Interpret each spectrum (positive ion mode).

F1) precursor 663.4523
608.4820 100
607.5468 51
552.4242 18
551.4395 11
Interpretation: Composition C42H64O4P+; not identified further. This scan alone may not settle the call. tR 21.3 min.

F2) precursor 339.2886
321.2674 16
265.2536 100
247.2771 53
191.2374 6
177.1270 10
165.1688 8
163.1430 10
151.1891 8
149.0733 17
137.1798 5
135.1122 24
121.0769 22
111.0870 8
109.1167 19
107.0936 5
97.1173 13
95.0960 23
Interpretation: Likely formula C21H38O3 ([M+H]+, ion C21H39O3+). Much of the strong signal is not assigned to this ion. tR 22.4 min.

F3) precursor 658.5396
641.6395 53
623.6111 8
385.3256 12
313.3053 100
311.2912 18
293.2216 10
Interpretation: Composition C41H72NO5+; not identified further. This scan alone may not settle the call. Much of the strong signal is not assigned to this ion. tR 21.9 min.

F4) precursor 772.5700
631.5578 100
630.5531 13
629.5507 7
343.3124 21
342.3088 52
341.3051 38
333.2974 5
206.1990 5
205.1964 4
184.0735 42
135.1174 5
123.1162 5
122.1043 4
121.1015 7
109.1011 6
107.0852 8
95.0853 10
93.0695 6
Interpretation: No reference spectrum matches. No formula scored well. Low-mass fragments fit 121.1015 C9H13+, 109.1011 C8H13+, 107.0852 C8H11+, 95.0853 C7H11+, 93.0695 C7H9+. tR 22.3 min.

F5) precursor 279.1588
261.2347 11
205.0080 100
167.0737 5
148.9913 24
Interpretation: Composition C16H23O4+; not identified further. This scan alone may not settle the call. Much of the strong signal is not assigned to this ion. tR 21.6 min.

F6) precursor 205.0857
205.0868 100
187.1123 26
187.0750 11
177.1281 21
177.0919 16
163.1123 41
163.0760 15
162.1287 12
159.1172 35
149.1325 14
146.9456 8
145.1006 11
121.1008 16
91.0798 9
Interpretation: Tentative composition C12H13O3+. May be an in-source fragment. tR 22.1 min.

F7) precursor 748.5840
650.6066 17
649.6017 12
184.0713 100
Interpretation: Composition C41H83NO8P+; not identified further. tR 21.2 min.

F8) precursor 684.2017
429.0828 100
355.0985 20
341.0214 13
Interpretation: Likely siloxane background ion. This scan alone may not settle the call. (p = 0.93). tR 22.0 min.

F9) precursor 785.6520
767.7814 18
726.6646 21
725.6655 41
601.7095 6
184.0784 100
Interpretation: Composition C45H90N2O6P+; not identified further. Much of the strong signal is not assigned to this ion. tR 22.2 min.

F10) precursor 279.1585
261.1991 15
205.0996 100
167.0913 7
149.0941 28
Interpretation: Composition C16H23O4+; not identified further. This scan alone may not settle the call. tR 21.1 min.

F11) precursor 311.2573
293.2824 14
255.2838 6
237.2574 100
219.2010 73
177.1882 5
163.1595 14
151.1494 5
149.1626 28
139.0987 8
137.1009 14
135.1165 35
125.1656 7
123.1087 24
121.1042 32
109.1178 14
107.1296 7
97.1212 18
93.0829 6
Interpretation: Composition C19H35O3+; not identified further. Much of the strong signal is not assigned to this ion. tR 22.3 min.

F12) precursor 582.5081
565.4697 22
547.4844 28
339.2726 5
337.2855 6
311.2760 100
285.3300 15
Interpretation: Composition C35H68NO5+; not identified further. This scan alone may not settle the call. tR 21.1 min.

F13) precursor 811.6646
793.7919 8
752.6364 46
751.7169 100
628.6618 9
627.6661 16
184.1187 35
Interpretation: Tentative composition C47H92N2O6P+. This scan alone may not settle the call. Much of the strong signal is not assigned to this ion. tR 22.3 min.

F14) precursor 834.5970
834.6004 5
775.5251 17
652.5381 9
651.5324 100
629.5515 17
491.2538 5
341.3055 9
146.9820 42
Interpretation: Tentative composition C46H86NNaO8P+. (p = 0.59). tR 22.0 min.
Peaks:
146.9820 C2H5NaO4P+
341.3055 C21H41O3+
491.2538 C25H41NaO6P+
629.5515 C41H73O4+
775.5251 C43H77NaO8P+ loss of C3H9N
834.6004 precursor

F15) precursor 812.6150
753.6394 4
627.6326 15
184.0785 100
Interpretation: Composition C46H87NO8P+; not identified further. Much of the strong signal is not assigned to this ion. tR 21.5 min.

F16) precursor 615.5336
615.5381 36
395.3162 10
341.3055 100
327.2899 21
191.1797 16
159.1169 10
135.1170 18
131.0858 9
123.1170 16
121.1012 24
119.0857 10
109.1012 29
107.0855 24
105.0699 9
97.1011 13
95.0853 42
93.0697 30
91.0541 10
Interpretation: Tentative composition C40H71O4+. Class: Glycerolipids. (p = 0.87). tR 21.6 min.
Peaks:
91.0541 C7H7+
93.0697 C7H9+
95.0853 C7H11+
97.1011 C7H13+
105.0699 C8H9+
107.0855 C8H11+
109.1012 C8H13+
119.0857 C9H11+
121.1012 C9H13+
123.1170 C9H15+
131.0858 C10H11+
135.1170 C10H15+
159.1169 C12H15+
191.1797 C14H23+
327.2899 C20H39O3+
341.3055 C21H41O3+
395.3162 C24H43O4+
615.5381 precursor

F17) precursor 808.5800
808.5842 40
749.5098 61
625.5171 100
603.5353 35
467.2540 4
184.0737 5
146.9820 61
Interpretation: Tentative composition C44H84NNaO8P+. (p = 0.64). tR 20.9 min.
Peaks:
146.9820 C2H5NaO4P+
467.2540 C23H41NaO6P+
603.5353 C39H71O4+
749.5098 C41H75NaO8P+ loss of C3H9N
808.5842 precursor

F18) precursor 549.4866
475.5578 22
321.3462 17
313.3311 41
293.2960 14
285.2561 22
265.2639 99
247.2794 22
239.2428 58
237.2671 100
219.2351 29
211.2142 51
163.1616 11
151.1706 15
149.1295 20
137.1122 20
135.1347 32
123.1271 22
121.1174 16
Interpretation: Tentative composition C35H65O4+. Much of the strong signal is not assigned to this ion. tR 22.2 min.

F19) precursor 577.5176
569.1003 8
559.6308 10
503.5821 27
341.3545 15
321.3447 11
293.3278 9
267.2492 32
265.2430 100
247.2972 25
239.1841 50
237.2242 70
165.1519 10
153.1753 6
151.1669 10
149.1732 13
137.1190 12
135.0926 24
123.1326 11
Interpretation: Composition C37H69O4+; not identified further. This scan alone may not settle the call. Much of the strong signal is not assigned to this ion. tR 21.1 min.

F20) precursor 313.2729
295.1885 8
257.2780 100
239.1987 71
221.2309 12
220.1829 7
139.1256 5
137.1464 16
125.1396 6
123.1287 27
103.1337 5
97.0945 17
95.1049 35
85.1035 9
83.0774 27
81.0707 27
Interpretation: Tentative composition C19H37O3+. Much of the strong signal is not assigned to this ion. tR 22.3 min.

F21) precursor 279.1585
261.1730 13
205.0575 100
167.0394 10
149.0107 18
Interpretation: Composition C16H23O4+; not identified further. This scan alone may not settle the call. Much of the strong signal is not assigned to this ion. tR 22.4 min.

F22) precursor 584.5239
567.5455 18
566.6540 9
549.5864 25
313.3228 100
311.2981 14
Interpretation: Tentative composition C35H70NO5+. This scan alone may not settle the call. Much of the strong signal is not assigned to this ion. tR 22.5 min.

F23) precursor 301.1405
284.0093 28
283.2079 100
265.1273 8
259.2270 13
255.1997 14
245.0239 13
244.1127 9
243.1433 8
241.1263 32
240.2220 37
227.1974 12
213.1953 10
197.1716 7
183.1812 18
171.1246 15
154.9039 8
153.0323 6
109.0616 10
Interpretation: Composition C16H22NaO4+; not identified further. Another ion of the same compound would help confirm this. Much of the strong signal is not assigned to this ion. tR 21.8 min.

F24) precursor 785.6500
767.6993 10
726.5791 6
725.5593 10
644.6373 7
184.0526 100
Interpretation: Probably SM 40:2;O2, C45H89N2O6P, as [M+H]+. This scan alone may not settle the call. (p = 0.74). tR 21.8 min.
Peaks:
726.5791 C42H81NO6P+ loss of C3H9N

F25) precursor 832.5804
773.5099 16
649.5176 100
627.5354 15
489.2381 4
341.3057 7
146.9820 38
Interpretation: A weak lead: PC 38:4, C46H84NO8P, [M+Na]+. (p = 0.50). tR 20.9 min.
Peaks:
146.9820 C2H5NaO4P+
341.3057 C21H41O3+
489.2381 C25H39NaO6P+
627.5354 C41H71O4+
773.5099 C43H75NaO8P+ loss of C3H9N

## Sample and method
Source: Homo sapiens
Instrument: LTQ Orbitrap Velos
Study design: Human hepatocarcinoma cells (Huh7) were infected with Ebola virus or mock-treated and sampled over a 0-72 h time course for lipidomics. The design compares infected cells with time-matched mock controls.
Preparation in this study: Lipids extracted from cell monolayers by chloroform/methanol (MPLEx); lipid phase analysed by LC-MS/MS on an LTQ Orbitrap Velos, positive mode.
Sample: extract: chloroform/methanol lipid phase (MPLEx); method: lipidomics LC-MS/MS positive mode, LTQ Orbitrap Velos; treatment: mock infection (no virus); material: hepatocarcinoma cell line cells; time: 48 h
Study: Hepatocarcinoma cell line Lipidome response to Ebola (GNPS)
